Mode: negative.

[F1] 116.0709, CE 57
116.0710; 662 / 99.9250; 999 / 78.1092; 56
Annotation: Ion formula probably C5H10NO2-. A better scan would help confirm this. The spectrum may be mixed. Retention time: 3.5 min.

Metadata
Acquired on: Thermo Q Exactive HF hybrid Orbitrap
This injection: material: bacterial growth medium; treatment: Mepivacainehydrochloride; medium: Brain Heart Infusion; dose: 20 µM; run type: medium control; sample source: bacterial growth media
Data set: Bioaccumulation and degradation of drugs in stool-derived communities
